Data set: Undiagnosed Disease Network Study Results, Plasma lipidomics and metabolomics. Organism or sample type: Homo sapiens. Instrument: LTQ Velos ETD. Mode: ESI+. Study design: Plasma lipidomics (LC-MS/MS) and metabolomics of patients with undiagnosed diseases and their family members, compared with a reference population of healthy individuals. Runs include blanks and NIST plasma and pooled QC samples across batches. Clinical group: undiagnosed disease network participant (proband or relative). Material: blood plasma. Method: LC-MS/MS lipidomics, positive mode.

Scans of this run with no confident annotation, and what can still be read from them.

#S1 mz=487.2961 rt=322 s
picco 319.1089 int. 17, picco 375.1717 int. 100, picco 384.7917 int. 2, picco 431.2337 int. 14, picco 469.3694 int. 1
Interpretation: [M+H]+ of C29H43O4P; best candidate, uncertain: CC(C)(C)c1cc2c(c(C(C)(C)C)c1)OP(=O)(O)Oc1c(cc(C(C)(C)C)cc1C(C)(C)C)C2. Class: Organic phosphoric acids and derivatives. (p = 0.53).
Chance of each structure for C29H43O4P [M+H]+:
- CC(C)(C)c1cc2c(c(C(C)(C)C)c1)OP(=O)(O)Oc1c(cc(C(C)(C)C)cc1C(C)(C)C)C2 (0.53)
- CC(C)(C)c1ccc2c(C(C)(C)C)c1Cc1c(C(C)(C)C)ccc(c1C(C)(C)C)OP(=O)(O)O2 (0.04)
- COP1(=O)Oc2c(cc(C(C)(C)C)cc2C(C)(C)C)-c2cc(C(C)(C)C)cc(C(C)(C)C)c2O1 (0.04)
- CC(C)(C)c1cc2c(c(C(C)(C)C)c1)Cc1c(cc(C(C)(C)C)cc1C(C)(C)C)OP(=O)(O)O2 (0.04)
- none of these (0.35)
Peak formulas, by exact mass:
- 431.2337 C25H36O4P+
- 375.1717 C21H28O4P+
- 319.1089 C17H20O4P+

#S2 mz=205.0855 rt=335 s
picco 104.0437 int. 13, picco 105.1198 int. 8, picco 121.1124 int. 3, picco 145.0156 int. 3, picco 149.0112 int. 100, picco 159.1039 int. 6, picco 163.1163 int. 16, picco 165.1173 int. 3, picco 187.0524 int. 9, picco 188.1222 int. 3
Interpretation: Ion formula probably C12H13O3+. This scan alone may not settle the call. Some main peaks are unassigned, so the spectrum may be mixed.

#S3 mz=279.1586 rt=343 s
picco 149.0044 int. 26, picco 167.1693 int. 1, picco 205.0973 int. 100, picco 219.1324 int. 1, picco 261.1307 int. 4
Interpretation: Composition C16H23O4+; not identified further. This scan alone may not settle the call. Some main peaks are unassigned, so the spectrum may be mixed.

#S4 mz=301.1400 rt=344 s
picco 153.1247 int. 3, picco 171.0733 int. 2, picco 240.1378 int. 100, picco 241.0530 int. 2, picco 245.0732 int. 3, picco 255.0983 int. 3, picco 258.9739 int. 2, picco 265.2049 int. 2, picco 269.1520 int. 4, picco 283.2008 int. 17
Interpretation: Composition C16H22NaO4+; not identified further. Another ion of the same compound would help confirm this.

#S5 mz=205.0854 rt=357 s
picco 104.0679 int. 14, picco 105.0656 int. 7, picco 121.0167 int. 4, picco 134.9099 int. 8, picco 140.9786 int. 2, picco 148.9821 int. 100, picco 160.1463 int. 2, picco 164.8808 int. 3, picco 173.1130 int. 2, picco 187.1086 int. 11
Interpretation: Ion formula probably C12H13O3+. This scan alone may not settle the call. Some main peaks are unassigned, so the spectrum may be mixed.

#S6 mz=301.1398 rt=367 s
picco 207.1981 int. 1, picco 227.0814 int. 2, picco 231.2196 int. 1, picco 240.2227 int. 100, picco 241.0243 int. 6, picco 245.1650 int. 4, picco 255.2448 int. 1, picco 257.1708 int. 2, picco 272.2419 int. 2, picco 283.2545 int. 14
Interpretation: Composition C16H22NaO4+; not identified further. Another ion of the same compound would help confirm this.

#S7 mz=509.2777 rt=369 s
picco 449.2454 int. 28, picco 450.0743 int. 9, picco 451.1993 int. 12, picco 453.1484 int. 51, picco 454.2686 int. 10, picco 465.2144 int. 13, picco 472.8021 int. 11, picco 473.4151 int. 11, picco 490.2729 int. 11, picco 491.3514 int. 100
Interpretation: Ion formula probably C29H43NaO4P+. Another ion of the same compound would help confirm this.

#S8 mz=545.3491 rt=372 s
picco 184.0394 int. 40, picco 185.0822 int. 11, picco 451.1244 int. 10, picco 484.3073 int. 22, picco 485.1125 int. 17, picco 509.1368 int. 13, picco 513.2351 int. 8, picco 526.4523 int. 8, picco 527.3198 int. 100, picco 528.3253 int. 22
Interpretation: Ion formula probably C31H50N2O4P+. Another ion of the same compound would help confirm this.

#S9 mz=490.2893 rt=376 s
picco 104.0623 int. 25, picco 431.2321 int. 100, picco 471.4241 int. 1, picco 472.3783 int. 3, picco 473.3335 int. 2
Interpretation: Composition C22H46NNaO7P+; not identified further. This scan alone may not settle the call. Some main peaks are unassigned, so the spectrum may be mixed.

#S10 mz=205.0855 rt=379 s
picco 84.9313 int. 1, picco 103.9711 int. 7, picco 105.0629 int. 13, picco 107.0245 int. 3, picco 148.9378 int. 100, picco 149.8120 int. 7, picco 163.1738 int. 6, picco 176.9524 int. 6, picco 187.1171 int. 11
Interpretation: Ion formula probably C12H13O3+. This scan alone may not settle the call. Some main peaks are unassigned, so the spectrum may be mixed.

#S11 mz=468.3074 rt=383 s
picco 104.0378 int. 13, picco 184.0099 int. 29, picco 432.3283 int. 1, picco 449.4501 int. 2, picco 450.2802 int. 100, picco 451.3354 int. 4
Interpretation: Composition C22H47NO7P+; not identified further. This scan alone may not settle the call. Some main peaks are unassigned, so the spectrum may be mixed.

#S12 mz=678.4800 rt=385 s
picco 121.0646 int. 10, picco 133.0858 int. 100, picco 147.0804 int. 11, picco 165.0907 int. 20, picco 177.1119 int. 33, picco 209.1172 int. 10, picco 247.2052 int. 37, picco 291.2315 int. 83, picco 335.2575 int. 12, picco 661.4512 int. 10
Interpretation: [M+NH4]+ of C35H64O11; a weak lead is CCCCCCCCCc1ccc(OCCOCCOCCOCCOCCOCCOCCOCCOCCOCCO)cc1 or something close to it. Class: Phenol ethers. (p = 0.53).
Chance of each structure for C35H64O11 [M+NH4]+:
- CCCCCCCCCc1ccc(OCCOCCOCCOCCOCCOCCOCCOCCOCCOCCO)cc1 (0.34)
- CC(C)CC(C)CC(C)c1ccc(OCCOCCOCCOCCOCCOCCOCCOCCOCCOCCO)cc1 (0.06)
- CCC(C)CCC(CC)c1ccc(OCCOCCOCCOCCOCCOCCOCCOCCOCCOCCO)cc1 (0.06)
- CCCCCCC(C)(C)c1ccc(OCCOCCOCCOCCOCCOCCOCCOCCOCCOCCO)cc1 (0.04)
- CC(C)CCCCCCc1ccc(OCCOCCOCCOCCOCCOCCOCCOCCOCCOCCO)cc1 (0.03)
- none of these (0.47)
Peak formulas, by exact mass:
- 661.4512 C35H65O11+
- 335.2575 C21H35O3+
- 291.2315 C19H31O2+
- 247.2052 C17H27O+
- 209.1172 C12H17O3+
- 177.1119 C8H17O4+
- 165.0907 C10H13O2+
- 147.0804 C10H11O+
- 133.0858 C6H13O3+
- 121.0646 C8H9O+

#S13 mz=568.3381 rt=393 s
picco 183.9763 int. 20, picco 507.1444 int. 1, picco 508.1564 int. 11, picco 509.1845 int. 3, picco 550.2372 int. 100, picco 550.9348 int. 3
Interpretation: Composition C30H51NO7P+; not identified further. This scan alone may not settle the call. Some main peaks are unassigned, so the spectrum may be mixed.

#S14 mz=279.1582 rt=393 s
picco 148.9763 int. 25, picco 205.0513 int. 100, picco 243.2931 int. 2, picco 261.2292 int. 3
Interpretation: Ion formula probably C16H23O4+. Some main peaks are unassigned, so the spectrum may be mixed.

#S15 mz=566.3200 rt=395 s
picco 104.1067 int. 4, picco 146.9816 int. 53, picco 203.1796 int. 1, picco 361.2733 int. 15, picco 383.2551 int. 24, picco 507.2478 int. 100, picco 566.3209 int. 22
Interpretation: Likely the lipid LPC 20:4 (C28H50NO7P, [M+Na]+). (p = 0.85).
Peak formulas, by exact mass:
- 566.3209 precursor
- 507.2478 C25H41NaO7P+
- 361.2733 C23H37O3+
- 146.9816 C2H5NaO4P+
- 104.1067 C5H14NO+

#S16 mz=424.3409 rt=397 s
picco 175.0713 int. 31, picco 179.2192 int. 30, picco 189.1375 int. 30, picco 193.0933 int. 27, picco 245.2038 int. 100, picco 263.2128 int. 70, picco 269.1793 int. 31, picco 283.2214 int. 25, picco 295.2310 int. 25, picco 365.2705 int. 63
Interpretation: Ion formula probably C25H46NO4+. This scan alone may not settle the call.

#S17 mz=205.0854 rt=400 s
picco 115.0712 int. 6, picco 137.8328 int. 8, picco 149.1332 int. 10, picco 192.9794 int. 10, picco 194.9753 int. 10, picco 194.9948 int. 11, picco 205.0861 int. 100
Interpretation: Ion formula probably C12H13O3+. This scan alone may not settle the call.

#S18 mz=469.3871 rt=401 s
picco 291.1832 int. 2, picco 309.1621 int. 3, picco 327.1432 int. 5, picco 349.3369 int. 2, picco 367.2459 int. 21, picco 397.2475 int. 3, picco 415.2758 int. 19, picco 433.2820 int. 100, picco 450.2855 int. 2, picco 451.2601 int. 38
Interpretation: Ion formula probably C28H53O5+. This scan alone may not settle the call. Some main peaks are unassigned, so the spectrum may be mixed.

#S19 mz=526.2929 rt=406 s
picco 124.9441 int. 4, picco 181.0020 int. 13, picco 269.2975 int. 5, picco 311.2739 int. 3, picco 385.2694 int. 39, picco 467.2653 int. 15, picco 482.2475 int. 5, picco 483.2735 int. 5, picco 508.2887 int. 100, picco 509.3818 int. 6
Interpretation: Ion formula probably C30H36N7O2+. This scan alone may not settle the call.

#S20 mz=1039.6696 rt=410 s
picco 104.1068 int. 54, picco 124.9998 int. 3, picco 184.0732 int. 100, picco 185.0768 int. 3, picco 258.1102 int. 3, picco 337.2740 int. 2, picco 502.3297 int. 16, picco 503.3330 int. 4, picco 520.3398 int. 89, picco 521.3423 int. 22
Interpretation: Ion formula probably C52H101N2O14P2+. Class: Glycerophospholipids. (p = 0.84).
Peak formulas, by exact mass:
- 184.0732 C5H15NO4P+
- 104.1068 C5H14NO+

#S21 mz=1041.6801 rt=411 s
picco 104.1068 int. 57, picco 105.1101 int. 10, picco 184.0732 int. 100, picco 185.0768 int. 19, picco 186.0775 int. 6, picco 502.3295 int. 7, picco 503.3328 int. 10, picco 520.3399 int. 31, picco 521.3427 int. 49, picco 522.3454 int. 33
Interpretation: Ion formula probably C52H101N2O14P2+. What was isolated is the M+2 isotope of that ion. (p = 0.60)

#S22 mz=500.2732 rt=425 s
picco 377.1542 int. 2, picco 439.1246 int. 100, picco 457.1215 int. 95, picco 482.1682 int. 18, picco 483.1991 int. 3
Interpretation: Composition C23H44NNaO7P+; not identified further. This scan alone may not settle the call. Some main peaks are unassigned, so the spectrum may be mixed.

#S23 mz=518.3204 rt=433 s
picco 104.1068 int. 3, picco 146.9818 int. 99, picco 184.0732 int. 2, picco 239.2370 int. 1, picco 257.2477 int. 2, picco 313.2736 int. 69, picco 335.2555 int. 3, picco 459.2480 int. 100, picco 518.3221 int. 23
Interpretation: Tentatively the lipid LPC 16:0 (C24H50NO7P, [M+Na]+). (p = 0.64).
Peak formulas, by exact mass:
- 518.3221 precursor
- 459.2480 C21H41NaO7P+
- 313.2736 C19H37O3+
- 146.9818 C2H5NaO4P+

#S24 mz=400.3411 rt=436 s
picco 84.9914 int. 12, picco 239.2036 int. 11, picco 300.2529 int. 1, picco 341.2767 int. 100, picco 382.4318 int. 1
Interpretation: Ion formula probably C23H46NO4+. Some main peaks are unassigned, so the spectrum may be mixed.

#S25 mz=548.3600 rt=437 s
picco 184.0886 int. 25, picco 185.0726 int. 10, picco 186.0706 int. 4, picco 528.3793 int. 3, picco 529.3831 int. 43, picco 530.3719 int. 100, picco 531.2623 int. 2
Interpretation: Ion formula probably C28H53NO7P+. What was isolated is the M+2 isotope of that ion.

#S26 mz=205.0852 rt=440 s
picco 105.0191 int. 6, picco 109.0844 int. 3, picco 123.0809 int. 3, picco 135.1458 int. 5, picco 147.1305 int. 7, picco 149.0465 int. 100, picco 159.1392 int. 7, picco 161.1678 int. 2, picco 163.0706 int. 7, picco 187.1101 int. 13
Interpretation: Ion formula probably C12H13O3+. This scan alone may not settle the call. Some main peaks are unassigned, so the spectrum may be mixed.

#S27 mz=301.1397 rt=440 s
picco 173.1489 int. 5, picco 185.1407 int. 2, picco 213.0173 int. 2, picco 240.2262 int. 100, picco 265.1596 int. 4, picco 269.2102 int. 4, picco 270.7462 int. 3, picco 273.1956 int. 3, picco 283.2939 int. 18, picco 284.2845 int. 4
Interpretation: Composition C16H22NaO4+; not identified further. Another ion of the same compound would help confirm this. Some main peaks are unassigned, so the spectrum may be mixed.

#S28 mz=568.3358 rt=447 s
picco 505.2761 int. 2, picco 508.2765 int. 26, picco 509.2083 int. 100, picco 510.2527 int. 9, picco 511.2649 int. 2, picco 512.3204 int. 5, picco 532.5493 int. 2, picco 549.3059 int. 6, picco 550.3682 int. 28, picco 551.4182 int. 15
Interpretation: Composition C28H52NNaO7P+; not identified further. This scan alone may not settle the call. Some main peaks are unassigned, so the spectrum may be mixed.

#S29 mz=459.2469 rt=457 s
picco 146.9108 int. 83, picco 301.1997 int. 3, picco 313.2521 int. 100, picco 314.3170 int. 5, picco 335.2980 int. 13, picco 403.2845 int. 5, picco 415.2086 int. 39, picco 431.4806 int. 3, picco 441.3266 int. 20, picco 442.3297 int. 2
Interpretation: Ion formula probably C21H41NaO7P+. This scan alone may not settle the call.

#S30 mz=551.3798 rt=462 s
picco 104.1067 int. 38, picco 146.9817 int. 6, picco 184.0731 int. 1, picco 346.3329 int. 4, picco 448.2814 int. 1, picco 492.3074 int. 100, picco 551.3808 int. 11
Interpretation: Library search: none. No formula scored well. Mass differences fit C3H9N to 492.3074. Fragments with one fitting formula: 104.1067 C5H14NO+. Often a marker: 104.1067 (choline); isomers are possible.
